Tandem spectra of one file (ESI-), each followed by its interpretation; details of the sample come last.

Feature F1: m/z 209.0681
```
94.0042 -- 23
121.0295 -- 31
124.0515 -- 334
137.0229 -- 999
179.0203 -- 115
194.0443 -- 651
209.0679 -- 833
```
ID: [M-H]- of C8H10N4O3, probably 1,3,7-trimethyluric acid, Cn1c(=O)c2c(nc(O)n2C)n(C)c1=O. Likely class: Imidazopyrimidines. Confidence 0.71.
Possible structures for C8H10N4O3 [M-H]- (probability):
  1,3,7-trimethyluric acid, Cn1c(=O)c2c(nc(O)n2C)n(C)c1=O: 71%
  1,7,9-trimethyl-3H-purine-2,6,8-trione, Cn1c(=O)[nH]c2c(c1=O)n(C)c(=O)n2C: 4%
  1,3,9-trimethyluric acid, Cn1c(=O)c2[nH]c(=O)n(C)c2n(C)c1=O: 3%
  not listed: 22%
Assigned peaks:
  209.0679 C8H9N4O3- (precursor)
  194.0443 C7H6N4O3-•
  137.0229 C5H3N3O2-•
  124.0515 C5H6N3O- loss of C3H3NO2

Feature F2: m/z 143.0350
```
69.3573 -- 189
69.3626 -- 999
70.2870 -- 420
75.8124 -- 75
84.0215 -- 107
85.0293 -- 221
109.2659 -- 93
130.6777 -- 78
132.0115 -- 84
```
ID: Ion C6H7O4-, likely [M-H]- of C6H8O4; structure open. Much of the strong signal is not assigned to this ion.

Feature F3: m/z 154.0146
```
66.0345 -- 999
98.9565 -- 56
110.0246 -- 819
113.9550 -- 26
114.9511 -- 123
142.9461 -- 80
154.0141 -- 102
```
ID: [M-H]- of C6H5NO4; best candidate, uncertain: Citrazinic acid, O=C(O)c1cc(O)[nH]c(=O)c1. Confidence 0.52.
Possible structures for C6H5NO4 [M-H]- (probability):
  Citrazinic acid, O=C(O)c1cc(O)[nH]c(=O)c1: 52%
  not listed: 48%
Assigned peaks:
  154.0141 C6H4NO4- (precursor)
  110.0246 C5H4NO2- loss of CO2
  66.0345 C4H4N- loss of C2O4

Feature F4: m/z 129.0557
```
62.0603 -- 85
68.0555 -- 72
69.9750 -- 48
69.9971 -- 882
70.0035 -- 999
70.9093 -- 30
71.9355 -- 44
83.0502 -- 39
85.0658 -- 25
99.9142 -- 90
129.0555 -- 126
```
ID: Ion C6H9O3-, likely [M-H]- of C6H10O3; structure open. Much of the strong signal is not assigned to this ion.

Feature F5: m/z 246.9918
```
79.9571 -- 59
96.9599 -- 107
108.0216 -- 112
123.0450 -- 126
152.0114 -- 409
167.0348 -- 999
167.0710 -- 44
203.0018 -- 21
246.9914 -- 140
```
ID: [M-H]- of C8H8O7S; probably vanillic acid sulfateacid lactone, COc1cc(C(=O)O)ccc1OS(=O)(=O)O or a near isomer. Likely class: Benzene and substituted derivatives. Confidence 0.78.
Possible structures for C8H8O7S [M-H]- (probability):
  vanillic acid sulfateacid lactone, COc1cc(C(=O)O)ccc1OS(=O)(=O)O: 45%
  4-methoxy-3-(sulfooxy)benzoic acid, COc1ccc(C(=O)O)cc1OS(=O)(=O)O: 10%
  not listed: 45%
Assigned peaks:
  246.9914 C8H7O7S- (precursor)
  167.0348 C8H7O4- loss of SO3
  152.0114 C7H4O4-•
  123.0450 C7H7O2- loss of CO5S
  108.0216 C6H4O2-•
  96.9599 HO4S- loss of C8H6O3

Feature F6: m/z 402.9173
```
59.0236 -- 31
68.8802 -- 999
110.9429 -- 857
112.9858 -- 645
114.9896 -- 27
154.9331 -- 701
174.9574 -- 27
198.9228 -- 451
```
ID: Reads as inorganic or metal-containing ion. Confidence 0.65.

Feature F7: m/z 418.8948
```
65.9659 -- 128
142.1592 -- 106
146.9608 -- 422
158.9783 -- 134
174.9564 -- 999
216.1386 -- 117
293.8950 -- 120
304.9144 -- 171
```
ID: Reads as inorganic or metal-containing ion. Confidence 0.80.

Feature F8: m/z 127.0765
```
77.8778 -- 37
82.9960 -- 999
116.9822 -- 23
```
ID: The ion is C7H11O2-. Much of the strong signal is not assigned to this ion.

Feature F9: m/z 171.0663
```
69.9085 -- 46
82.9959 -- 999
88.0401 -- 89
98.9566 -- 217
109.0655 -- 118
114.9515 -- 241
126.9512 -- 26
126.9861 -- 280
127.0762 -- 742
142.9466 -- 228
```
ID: Ion C8H11O4-, likely [M-H]- of C8H12O4; structure open. Much of the strong signal is not assigned to this ion.

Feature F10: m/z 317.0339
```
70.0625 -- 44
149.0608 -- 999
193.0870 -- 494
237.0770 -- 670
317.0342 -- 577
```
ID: Reads as calcium adduct ion (CaC14H13O6-). Confidence 0.52.

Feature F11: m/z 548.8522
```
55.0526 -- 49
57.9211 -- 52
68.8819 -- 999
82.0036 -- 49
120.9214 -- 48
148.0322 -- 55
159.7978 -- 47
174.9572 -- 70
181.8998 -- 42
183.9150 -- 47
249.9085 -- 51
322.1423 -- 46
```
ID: Reads as inorganic or metal-containing ion. Confidence 0.65.

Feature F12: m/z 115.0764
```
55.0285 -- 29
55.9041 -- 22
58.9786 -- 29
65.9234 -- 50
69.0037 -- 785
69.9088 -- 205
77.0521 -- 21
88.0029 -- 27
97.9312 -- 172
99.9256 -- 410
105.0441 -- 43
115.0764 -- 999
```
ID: Best ion formula, uncertain: C6H11O2-. Much of the strong signal is not assigned to this ion.

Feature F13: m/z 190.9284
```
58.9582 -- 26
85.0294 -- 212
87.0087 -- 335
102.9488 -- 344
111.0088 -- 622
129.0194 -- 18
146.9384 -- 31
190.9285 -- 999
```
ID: Reads as inorganic or metal-containing ion. Confidence 0.80.

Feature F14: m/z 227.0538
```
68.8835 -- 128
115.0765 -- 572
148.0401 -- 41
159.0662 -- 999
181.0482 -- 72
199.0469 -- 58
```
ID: By mass alone: 159.0662 C7H11O4-, 115.0765 C6H11O2-.

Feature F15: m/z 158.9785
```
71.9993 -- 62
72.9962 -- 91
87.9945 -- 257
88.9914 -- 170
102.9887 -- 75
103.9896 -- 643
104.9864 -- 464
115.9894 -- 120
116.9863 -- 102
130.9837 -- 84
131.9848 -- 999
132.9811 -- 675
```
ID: Reads as inorganic or metal-containing ion. Confidence 0.80.

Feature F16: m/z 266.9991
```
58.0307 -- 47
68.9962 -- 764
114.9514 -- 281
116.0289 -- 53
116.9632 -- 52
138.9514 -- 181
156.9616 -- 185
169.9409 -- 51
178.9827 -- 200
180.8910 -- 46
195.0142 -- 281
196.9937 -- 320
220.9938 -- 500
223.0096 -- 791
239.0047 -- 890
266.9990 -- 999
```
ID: Precursor loses CO to 239.0047, CO2 to 223.0096, CH2O2 to 220.9938.
